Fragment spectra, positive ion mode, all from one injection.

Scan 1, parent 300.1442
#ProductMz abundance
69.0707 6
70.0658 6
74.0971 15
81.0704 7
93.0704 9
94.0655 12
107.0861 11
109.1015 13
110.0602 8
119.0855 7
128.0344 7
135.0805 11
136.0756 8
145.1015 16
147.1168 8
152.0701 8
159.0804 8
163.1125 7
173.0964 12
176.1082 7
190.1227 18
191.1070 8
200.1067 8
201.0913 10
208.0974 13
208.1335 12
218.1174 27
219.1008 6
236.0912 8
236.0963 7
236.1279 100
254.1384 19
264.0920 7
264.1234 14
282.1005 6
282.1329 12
C14H22NO6+; most likely C14H21NO6 as [M+H]+. No structure assigned. RT 2.5 min.
Peaks:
  m/z 69.0707 C5H9+
  m/z 70.0658 C4H8N+
  m/z 74.0971 C4H12N+
  m/z 81.0704 C6H9+
  m/z 93.0704 C7H9+
  m/z 94.0655 C6H8N+
  m/z 107.0861 C8H11+ (loss of C6H11NO6)
  m/z 109.1015 C8H13+ (loss of C6H9NO6)
  m/z 110.0602 C6H8NO+ (loss of C8H14O5)
  m/z 119.0855 C9H11+ (loss of C5H11NO6)
  m/z 128.0344 C5H6NO3+ (loss of C9H16O3)
  m/z 135.0805 C9H11O+ (loss of C5H11NO5)
  m/z 136.0756 C8H10NO+ (loss of C6H12O5)
  m/z 145.1015 C11H13+ (loss of C3H9NO6)
  m/z 147.1168 C11H15+ (loss of C3H7NO6)
  m/z 152.0701 C8H10NO2+ (loss of C6H12O4)
  m/z 159.0804 C11H11O+ (loss of C3H11NO5)
  m/z 163.1125 C11H15O+ (loss of C3H7NO5)
  m/z 173.0964 C12H13O+ (loss of C2H9NO5)
  m/z 176.1082 C11H14NO+ (loss of C3H8O5)
  m/z 190.1227 C12H16NO+ (loss of C2H6O5)
  m/z 191.1070 C12H15O2+ (loss of C2H7NO4)
  m/z 200.1067 C13H14NO+ (loss of CH8O5)
  m/z 201.0913 C13H13O2+ (loss of CH9NO4)
  m/z 208.0974 C11H14NO3+ (loss of C3H8O3)
  m/z 208.1335 C12H18NO2+ (loss of C2H4O4)
  m/z 218.1174 C13H16NO2+ (loss of CH6O4)
  m/z 236.1279 C13H18NO3+ (loss of CH2O2 + H2O)
  m/z 254.1384 C13H20NO4+ (loss of CH2O2)
  m/z 264.1234 C14H18NO4+ (loss of 2 H2O)

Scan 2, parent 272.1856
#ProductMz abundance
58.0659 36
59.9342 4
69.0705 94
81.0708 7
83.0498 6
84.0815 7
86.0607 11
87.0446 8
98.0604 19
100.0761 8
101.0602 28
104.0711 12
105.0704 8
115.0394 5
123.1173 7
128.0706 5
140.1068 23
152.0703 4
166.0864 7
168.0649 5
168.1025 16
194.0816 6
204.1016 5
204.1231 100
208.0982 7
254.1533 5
Best ion formula, uncertain: C14H26NO4+. RT 2.2 min.
Peaks:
  m/z 58.0659 C3H8N+
  m/z 69.0705 C5H9+
  m/z 81.0708 C6H9+ (loss of C8H17NO4)
  m/z 83.0498 C5H7O+ (loss of C9H19NO3)
  m/z 84.0815 C5H10N+ (loss of C9H16O4)
  m/z 86.0607 C4H8NO+ (loss of C10H18O3)
  m/z 87.0446 C4H7O2+ (loss of C10H19NO2)
  m/z 98.0604 C5H8NO+ (loss of C9H18O3)
  m/z 100.0761 C5H10NO+ (loss of C9H16O3)
  m/z 101.0602 C5H9O2+ (loss of C9H17NO2)
  m/z 104.0711 C4H10NO2+ (loss of C10H16O2)
  m/z 105.0704 C8H9+ (loss of C6H17NO4)
  m/z 115.0394 C5H7O3+ (loss of C9H19NO)
  m/z 123.1173 C9H15+ (loss of C5H11NO4)
  m/z 128.0706 C6H10NO2+ (loss of C8H16O2)
  m/z 140.1068 C8H14NO+ (loss of C6H12O3)
  m/z 168.1025 C9H14NO2+ (loss of C5H12O2)
  m/z 204.1231 C9H18NO4+ (loss of C5H8)

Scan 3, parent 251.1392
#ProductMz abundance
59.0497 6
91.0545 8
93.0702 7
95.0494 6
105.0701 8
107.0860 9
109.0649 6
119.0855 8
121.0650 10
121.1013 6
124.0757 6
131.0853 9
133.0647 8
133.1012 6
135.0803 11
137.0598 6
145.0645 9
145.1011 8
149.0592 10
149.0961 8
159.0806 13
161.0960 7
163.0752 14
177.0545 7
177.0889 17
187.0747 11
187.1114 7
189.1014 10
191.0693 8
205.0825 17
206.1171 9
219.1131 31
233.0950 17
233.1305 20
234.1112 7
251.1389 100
Best ion formula, uncertain: C13H19N2O3+. RT 2.4 min.
Peaks:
  m/z 59.0497 C3H7O+ (loss of C10H12N2O2)
  m/z 91.0545 C7H7+ (loss of C6H12N2O3)
  m/z 93.0702 C7H9+ (loss of C6H10N2O3)
  m/z 95.0494 C6H7O+ (loss of C7H12N2O2)
  m/z 105.0701 C8H9+ (loss of C5H10N2O3)
  m/z 107.0860 C8H11+ (loss of C5H8N2O3)
  m/z 109.0649 C7H9O+ (loss of C6H10N2O2)
  m/z 119.0855 C9H11+ (loss of C4H8N2O3)
  m/z 121.0650 C8H9O+ (loss of C5H10N2O2)
  m/z 121.1013 C9H13+ (loss of C4H6N2O3)
  m/z 124.0757 C7H10NO+ (loss of C6H9NO2)
  m/z 131.0853 C10H11+ (loss of C3H8N2O3)
  m/z 133.0647 C9H9O+ (loss of C4H10N2O2)
  m/z 133.1012 C10H13+ (loss of C3H6N2O3)
  m/z 135.0803 C9H11O+ (loss of C4H8N2O2)
  m/z 137.0598 C8H9O2+ (loss of C5H10N2O)
  m/z 145.0645 C10H9O+ (loss of C3H10N2O2)
  m/z 145.1011 C11H13+ (loss of C2H6N2O3)
  m/z 149.0592 C9H9O2+ (loss of C4H10N2O)
  m/z 149.0961 C10H13O+ (loss of C3H6N2O2)
  m/z 159.0806 C11H11O+ (loss of C2H8N2O2)
  m/z 161.0960 C11H13O+ (loss of C2H6N2O2)
  m/z 163.0752 C10H11O2+ (loss of C3H8N2O)
  m/z 177.0545 C10H9O3+ (loss of C3H10N2)
  m/z 206.1171 C12H16NO2+ (loss of CH3NO)
  m/z 219.1131 C12H15N2O2+ (loss of CH4O)
  m/z 251.1389 C13H19N2O3+ precursor

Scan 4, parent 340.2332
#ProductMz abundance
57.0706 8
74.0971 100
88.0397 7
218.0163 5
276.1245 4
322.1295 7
Low-mass fragments fit 88.0397 C3H6NO2+, 74.0971 C4H12N+. Formula candidates: C15H34NO7+, score 0.10. RT 2.5 min.

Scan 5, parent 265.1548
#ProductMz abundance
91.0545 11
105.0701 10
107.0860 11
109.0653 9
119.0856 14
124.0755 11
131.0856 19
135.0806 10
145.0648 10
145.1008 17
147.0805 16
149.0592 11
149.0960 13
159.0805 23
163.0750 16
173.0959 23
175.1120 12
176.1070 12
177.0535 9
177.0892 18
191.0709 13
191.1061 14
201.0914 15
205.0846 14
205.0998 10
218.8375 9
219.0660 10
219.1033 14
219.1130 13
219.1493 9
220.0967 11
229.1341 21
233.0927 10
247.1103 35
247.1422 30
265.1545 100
Best ion formula, uncertain: C14H21N2O3+. This scan alone may not settle the call. RT 2.5 min.
Peaks:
  m/z 91.0545 C7H7+ (loss of C7H14N2O3)
  m/z 105.0701 C8H9+ (loss of C6H12N2O3)
  m/z 107.0860 C8H11+ (loss of C6H10N2O3)
  m/z 109.0653 C7H9O+ (loss of C7H12N2O2)
  m/z 119.0856 C9H11+ (loss of C5H10N2O3)
  m/z 124.0755 C7H10NO+ (loss of C7H11NO2)
  m/z 131.0856 C10H11+ (loss of C4H10N2O3)
  m/z 135.0806 C9H11O+ (loss of C5H10N2O2)
  m/z 145.0648 C10H9O+ (loss of C4H12N2O2)
  m/z 145.1008 C11H13+ (loss of C3H8N2O3)
  m/z 147.0805 C10H11O+ (loss of C4H10N2O2)
  m/z 149.0592 C9H9O2+ (loss of C5H12N2O)
  m/z 149.0960 C10H13O+ (loss of C4H8N2O2)
  m/z 159.0805 C11H11O+ (loss of C3H10N2O2)
  m/z 163.0750 C10H11O2+ (loss of C4H10N2O)
  m/z 173.0959 C12H13O+ (loss of C2H8N2O2)
  m/z 175.1120 C12H15O+ (loss of C2H6N2O2)
  m/z 176.1070 C11H14NO+ (loss of C3H7NO2)
  m/z 191.0709 C11H11O3+ (loss of C3H10N2)
  m/z 201.0914 C13H13O2+ (loss of CH8N2O)
  m/z 219.1130 C12H15N2O2+ (loss of C2H6O)
  m/z 219.1493 C13H19N2O+ (loss of CH2O2)
  m/z 220.0967 C12H14NO3+ (loss of C2H7N)
  m/z 229.1341 C14H17N2O+ (loss of 2 H2O)
  m/z 265.1545 C14H21N2O3+ precursor

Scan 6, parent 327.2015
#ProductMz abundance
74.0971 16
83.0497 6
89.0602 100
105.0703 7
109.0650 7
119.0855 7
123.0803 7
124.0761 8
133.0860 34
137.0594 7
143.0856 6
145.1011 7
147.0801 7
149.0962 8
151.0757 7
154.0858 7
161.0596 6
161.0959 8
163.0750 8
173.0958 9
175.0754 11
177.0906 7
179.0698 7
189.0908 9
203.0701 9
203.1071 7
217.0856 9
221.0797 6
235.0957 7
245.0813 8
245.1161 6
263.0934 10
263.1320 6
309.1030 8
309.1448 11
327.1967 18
[M+H]+ of C14H30O8; best candidate, uncertain: heptaethylene glycol, OCCOCCOCCOCCOCCOCCOCCO. RT 2.6 min.
Possible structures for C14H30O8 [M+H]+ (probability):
  heptaethylene glycol, OCCOCCOCCOCCOCCOCCOCCO, p=62%
  none of these, p=38%
Peaks:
  m/z 83.0497 C5H7O+
  m/z 89.0602 C4H9O2+
  m/z 105.0703 C8H9+
  m/z 109.0650 C7H9O+
  m/z 119.0855 C9H11+
  m/z 123.0803 C8H11O+
  m/z 133.0860 C6H13O3+ (loss of C8H18O5)
  m/z 137.0594 C8H9O2+ (loss of C6H22O6)
  m/z 143.0856 C11H11+ (loss of C3H20O8)
  m/z 145.1011 C11H13+ (loss of C3H18O8)
  m/z 147.0801 C10H11O+ (loss of C4H20O7)
  m/z 149.0962 C10H13O+ (loss of C4H18O7)
  m/z 151.0757 C9H11O2+ (loss of C5H20O6)
  m/z 161.0596 C10H9O2+ (loss of C4H22O6)
  m/z 161.0959 C11H13O+ (loss of C3H18O7)
  m/z 163.0750 C10H11O2+ (loss of C4H20O6)
  m/z 173.0958 C12H13O+ (loss of C2H18O7)
  m/z 175.0754 C11H11O2+ (loss of C3H20O6)
  m/z 177.0906 C11H13O2+ (loss of C3H18O6)
  m/z 179.0698 C10H11O3+ (loss of C4H20O5)

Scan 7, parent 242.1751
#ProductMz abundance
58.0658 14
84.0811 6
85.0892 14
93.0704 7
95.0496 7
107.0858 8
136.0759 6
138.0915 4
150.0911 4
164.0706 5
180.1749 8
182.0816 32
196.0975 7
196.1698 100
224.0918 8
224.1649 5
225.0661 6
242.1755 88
C13H24NO3+; most likely C13H23NO3 as [M+H]+. No structure assigned. RT 2.5 min.
Peaks:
  m/z 58.0658 C3H8N+ (loss of C10H16O3)
  m/z 84.0811 C5H10N+ (loss of C8H14O3)
  m/z 93.0704 C7H9+ (loss of C6H15NO3)
  m/z 95.0496 C6H7O+ (loss of C7H17NO2)
  m/z 107.0858 C8H11+ (loss of C5H13NO3)
  m/z 138.0915 C8H12NO+ (loss of C5H12O2)
  m/z 180.1749 C12H22N+ (loss of CH2O3)
  m/z 196.1698 C12H22NO+ (loss of CH2O2)
  m/z 224.1649 C13H22NO2+ (loss of H2O)
  m/z 242.1755 C13H24NO3+ precursor

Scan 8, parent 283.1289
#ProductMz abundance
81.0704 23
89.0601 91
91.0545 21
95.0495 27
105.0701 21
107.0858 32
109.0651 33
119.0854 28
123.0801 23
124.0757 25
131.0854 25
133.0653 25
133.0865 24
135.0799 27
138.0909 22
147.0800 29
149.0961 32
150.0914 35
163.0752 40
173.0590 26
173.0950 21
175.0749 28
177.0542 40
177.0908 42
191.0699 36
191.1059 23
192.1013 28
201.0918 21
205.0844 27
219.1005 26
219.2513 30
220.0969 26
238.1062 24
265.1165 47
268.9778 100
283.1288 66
Ion formula C13H19N2O5+; adduct and structure open. This ion alone may not settle the call. RT 2.3 min.
Peaks:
  m/z 81.0704 C6H9+
  m/z 89.0601 C4H9O2+ (loss of C9H10N2O3)
  m/z 91.0545 C7H7+ (loss of C6H12N2O5)
  m/z 95.0495 C6H7O+ (loss of C7H12N2O4)
  m/z 105.0701 C8H9+ (loss of C5H10N2O5)
  m/z 107.0858 C8H11+ (loss of C5H8N2O5)
  m/z 109.0651 C7H9O+ (loss of C6H10N2O4)
  m/z 119.0854 C9H11+ (loss of C4H8N2O5)
  m/z 123.0801 C8H11O+ (loss of C5H8N2O4)
  m/z 124.0757 C7H10NO+ (loss of C6H9NO4)
  m/z 131.0854 C10H11+ (loss of C3H8N2O5)
  m/z 133.0653 C9H9O+ (loss of C4H10N2O4)
  m/z 133.0865 C6H13O3+ (loss of C7H6N2O2)
  m/z 135.0799 C9H11O+ (loss of C4H8N2O4)
  m/z 138.0909 C8H12NO+ (loss of C5H7NO4)
  m/z 147.0800 C10H11O+ (loss of C3H8N2O4)
  m/z 149.0961 C10H13O+ (loss of C3H6N2O4)
  m/z 150.0914 C9H12NO+ (loss of C4H7NO4)
  m/z 163.0752 C10H11O2+ (loss of C3H8N2O3)
  m/z 175.0749 C11H11O2+ (loss of C2H8N2O3)
  m/z 177.0542 C10H9O3+ (loss of C3H10N2O2)
  m/z 177.0908 C11H13O2+ (loss of C2H6N2O3)
  m/z 191.0699 C11H11O3+ (loss of C2H8N2O2)
  m/z 220.0969 C12H14NO3+ (loss of CH5NO2)
  m/z 283.1288 C13H19N2O5+ precursor

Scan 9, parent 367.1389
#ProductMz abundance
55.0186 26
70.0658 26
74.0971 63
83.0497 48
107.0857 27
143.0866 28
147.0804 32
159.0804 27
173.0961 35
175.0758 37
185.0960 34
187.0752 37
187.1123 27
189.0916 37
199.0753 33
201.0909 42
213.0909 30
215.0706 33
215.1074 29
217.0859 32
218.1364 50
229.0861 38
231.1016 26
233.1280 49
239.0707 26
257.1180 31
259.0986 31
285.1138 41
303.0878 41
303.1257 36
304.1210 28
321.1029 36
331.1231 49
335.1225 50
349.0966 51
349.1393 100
Precursor loses C6H12O6 to 187.0752. Low-mass fragments fit 173.0961 C12H13O+, 159.0804 C11H11O+, 147.0804 C10H11O+, 107.0857 C8H11+, 83.0497 C5H7O+, 70.0658 C4H8N+. Commonly read as 70.0658 (proline immonium), though other structures fit. RT 2.5 min.

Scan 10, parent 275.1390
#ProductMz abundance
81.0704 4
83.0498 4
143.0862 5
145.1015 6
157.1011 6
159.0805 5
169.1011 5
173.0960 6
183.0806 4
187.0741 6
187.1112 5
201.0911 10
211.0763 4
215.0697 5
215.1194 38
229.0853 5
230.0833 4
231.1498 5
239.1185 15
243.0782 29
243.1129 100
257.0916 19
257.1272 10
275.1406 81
Best ion formula, uncertain: C15H19N2O3+. This scan alone may not settle the call. RT 2.2 min.
Peaks:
  m/z 81.0704 C6H9+ (loss of C9H10N2O3)
  m/z 83.0498 C5H7O+ (loss of C10H12N2O2)
  m/z 143.0862 C11H11+ (loss of C4H8N2O3)
  m/z 145.1015 C11H13+ (loss of C4H6N2O3)
  m/z 157.1011 C12H13+ (loss of C3H6N2O3)
  m/z 159.0805 C11H11O+ (loss of C4H8N2O2)
  m/z 169.1011 C13H13+ (loss of C2H6N2O3)
  m/z 173.0960 C12H13O+ (loss of C3H6N2O2)
  m/z 183.0806 C13H11O+ (loss of C2H8N2O2)
  m/z 201.0911 C13H13O2+ (loss of C2H6N2O)
  m/z 211.0763 C14H11O2+ (loss of CH8N2O)
  m/z 215.1194 C13H15N2O+ (loss of C2H4O2)
  m/z 231.1498 C14H19N2O+ (loss of CO2)
  m/z 239.1185 C15H15N2O+ (loss of 2 H2O)
  m/z 243.1129 C14H15N2O2+ (loss of CH4O)
  m/z 275.1406 C15H19N2O3+ precursor

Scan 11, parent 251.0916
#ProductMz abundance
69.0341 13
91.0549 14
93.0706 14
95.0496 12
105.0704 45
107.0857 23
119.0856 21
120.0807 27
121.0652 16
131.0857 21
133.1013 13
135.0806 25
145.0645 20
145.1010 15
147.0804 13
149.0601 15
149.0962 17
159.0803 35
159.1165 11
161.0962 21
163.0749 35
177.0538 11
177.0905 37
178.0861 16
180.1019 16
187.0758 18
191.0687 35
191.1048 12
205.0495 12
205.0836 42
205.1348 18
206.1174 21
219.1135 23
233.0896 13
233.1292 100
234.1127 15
Precursor loses C2H6O to 205.0495, CH2O2 + H2O to 187.0758. Low-mass fragments fit 161.0962 C11H13O+, 149.0962 C10H13O+, 147.0804 C10H11O+, 135.0806 C9H11O+, 133.1013 C10H13+, 131.0857 C10H11+, 121.0652 C8H9O+, 120.0807 C8H10N+, 119.0856 C9H11+, 107.0857 C8H11+, 105.0704 C8H9+, 95.0496 C6H7O+, 91.0549 C7H7+, 69.0341 C4H5O+. Commonly read as 120.0807 (phenylalanine immonium), though other structures fit. RT 2.5 min.

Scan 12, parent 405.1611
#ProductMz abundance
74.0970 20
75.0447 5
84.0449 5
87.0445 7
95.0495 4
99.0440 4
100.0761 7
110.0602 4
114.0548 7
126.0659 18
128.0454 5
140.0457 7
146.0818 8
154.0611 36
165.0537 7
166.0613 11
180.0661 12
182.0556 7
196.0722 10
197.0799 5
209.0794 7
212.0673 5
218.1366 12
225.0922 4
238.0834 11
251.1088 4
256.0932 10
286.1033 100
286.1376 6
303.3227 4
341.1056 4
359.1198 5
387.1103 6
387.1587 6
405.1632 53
Low-mass fragments fit 154.0611 C6H8N3O2+, 146.0818 C6H12NO3+, 140.0457 C5H6N3O2+, 114.0548 C5H8NO2+, 100.0761 C5H10NO+, 87.0445 C4H7O2+, 84.0449 C4H6NO+, 74.0970 C4H12N+. RT 2.3 min.

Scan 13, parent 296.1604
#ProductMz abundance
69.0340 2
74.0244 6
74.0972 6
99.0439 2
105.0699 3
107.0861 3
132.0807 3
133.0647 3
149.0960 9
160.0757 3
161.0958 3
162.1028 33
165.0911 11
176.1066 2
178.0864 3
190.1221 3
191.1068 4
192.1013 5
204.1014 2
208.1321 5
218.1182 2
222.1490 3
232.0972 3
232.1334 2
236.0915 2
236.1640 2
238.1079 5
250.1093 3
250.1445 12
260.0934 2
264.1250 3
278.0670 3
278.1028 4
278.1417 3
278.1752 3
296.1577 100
Low-mass fragments fit 162.1028 C9H12N3+, 160.0757 C10H10NO+, 149.0960 C10H13O+, 132.0807 C9H10N+, 107.0861 C8H11+, 105.0699 C8H9+, 99.0439 C5H7O2+, 69.0340 C4H5O+. Formula candidates: C14H22N3O4+, score 0.40. RT 2.4 min.

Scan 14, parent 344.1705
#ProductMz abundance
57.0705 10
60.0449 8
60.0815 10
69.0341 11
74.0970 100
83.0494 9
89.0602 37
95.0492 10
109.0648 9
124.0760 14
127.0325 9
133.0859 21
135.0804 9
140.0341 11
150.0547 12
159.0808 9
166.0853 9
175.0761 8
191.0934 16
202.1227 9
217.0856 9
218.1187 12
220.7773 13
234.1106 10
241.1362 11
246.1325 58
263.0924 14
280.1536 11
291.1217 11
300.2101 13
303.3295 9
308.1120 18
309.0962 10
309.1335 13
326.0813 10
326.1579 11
Best ion formula, uncertain: C16H26NO7+. RT 2.4 min.
Peaks:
  m/z 57.0705 C4H9+
  m/z 60.0449 C2H6NO+
  m/z 60.0815 C3H10N+
  m/z 69.0341 C4H5O+
  m/z 74.0970 C4H12N+
  m/z 83.0494 C5H7O+
  m/z 89.0602 C4H9O2+
  m/z 95.0492 C6H7O+
  m/z 109.0648 C7H9O+
  m/z 124.0760 C7H10NO+
  m/z 133.0859 C6H13O3+
  m/z 135.0804 C9H11O+
  m/z 140.0341 C6H6NO3+
  m/z 150.0547 C8H8NO2+ (loss of C8H18O5)
  m/z 159.0808 C11H11O+ (loss of C5H15NO6)
  m/z 175.0761 C11H11O2+ (loss of C5H15NO5)
  m/z 202.1227 C13H16NO+ (loss of C3H10O6)
  m/z 217.0856 C13H13O3+ (loss of C3H13NO4)
  m/z 218.1187 C13H16NO2+ (loss of C3H10O5)
  m/z 263.0924 C14H15O5+ (loss of C2H11NO2)
  m/z 309.1335 C16H21O6+ (loss of H2O + NH3)

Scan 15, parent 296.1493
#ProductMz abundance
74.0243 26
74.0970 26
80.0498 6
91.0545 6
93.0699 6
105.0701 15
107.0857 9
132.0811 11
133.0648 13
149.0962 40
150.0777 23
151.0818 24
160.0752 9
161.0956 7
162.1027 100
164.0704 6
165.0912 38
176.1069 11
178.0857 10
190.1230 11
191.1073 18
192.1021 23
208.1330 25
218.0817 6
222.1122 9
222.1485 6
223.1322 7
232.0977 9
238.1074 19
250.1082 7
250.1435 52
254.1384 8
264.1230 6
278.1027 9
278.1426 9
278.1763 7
Precursor loses CH2O2 to 250.1435. Low-mass fragments fit 162.1027 C9H12N3+, 150.0777 C6H8N5+, 149.0962 C10H13O+, 133.0648 C9H9O+, 132.0811 C9H10N+, 107.0857 C8H11+, 105.0701 C8H9+, 93.0699 C7H9+, 91.0545 C7H7+, 80.0498 C5H6N+, 74.0970 C4H12N+, 74.0243 C2H4NO2+. RT 2.4 min.

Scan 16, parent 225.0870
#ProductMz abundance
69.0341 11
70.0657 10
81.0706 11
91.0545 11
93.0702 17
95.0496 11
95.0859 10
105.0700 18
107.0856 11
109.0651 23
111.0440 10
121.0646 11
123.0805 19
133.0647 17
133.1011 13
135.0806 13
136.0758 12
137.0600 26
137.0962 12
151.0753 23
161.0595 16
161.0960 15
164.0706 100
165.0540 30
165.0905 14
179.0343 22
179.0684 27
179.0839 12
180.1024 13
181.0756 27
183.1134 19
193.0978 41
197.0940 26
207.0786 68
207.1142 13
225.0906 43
C10H13N2O4+; most likely C10H12N2O4 as [M+H]+. No structure assigned. RT 2.5 min.
Peaks:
  m/z 69.0341 C4H5O+ (loss of C6H8N2O3)
  m/z 70.0657 C4H8N+ (loss of C6H5NO4)
  m/z 81.0706 C6H9+ (loss of C4H4N2O4)
  m/z 91.0545 C7H7+ (loss of C3H6N2O4)
  m/z 93.0702 C7H9+ (loss of C3H4N2O4)
  m/z 95.0496 C6H7O+ (loss of C4H6N2O3)
  m/z 95.0859 C7H11+ (loss of C3H2N2O4)
  m/z 105.0700 C8H9+ (loss of C2H4N2O4)
  m/z 107.0856 C8H11+ (loss of C2H2N2O4)
  m/z 109.0651 C7H9O+ (loss of C3H4N2O3)
  m/z 111.0440 C6H7O2+ (loss of C4H6N2O2)
  m/z 121.0646 C8H9O+ (loss of C2H4N2O3)
  m/z 123.0805 C8H11O+ (loss of C2H2N2O3)
  m/z 133.0647 C9H9O+ (loss of CH4N2O3)
  m/z 135.0806 C9H11O+ (loss of CH2N2O3)
  m/z 136.0758 C8H10NO+ (loss of C2H3NO3)
  m/z 137.0600 C8H9O2+ (loss of C2H4N2O2)
  m/z 137.0962 C9H13O+ (loss of CN2O3)
  m/z 151.0753 C9H11O2+ (loss of CH2N2O2)
  m/z 164.0706 C9H10NO2+ (loss of CH3NO2)
  m/z 179.0343 C9H7O4+ (loss of CH6N2)

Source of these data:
Source given for the study: environmental samples
Acquired on: Q Exactive HF
Preparation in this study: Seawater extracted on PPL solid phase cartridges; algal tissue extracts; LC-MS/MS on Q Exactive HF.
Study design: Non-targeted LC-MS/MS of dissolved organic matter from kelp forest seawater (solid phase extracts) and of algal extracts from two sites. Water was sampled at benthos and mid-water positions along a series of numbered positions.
Run details: water position: Benthos; material: seawater dissolved organic matter; extract: PPL solid phase extraction; setting: kelp forest site 2
Data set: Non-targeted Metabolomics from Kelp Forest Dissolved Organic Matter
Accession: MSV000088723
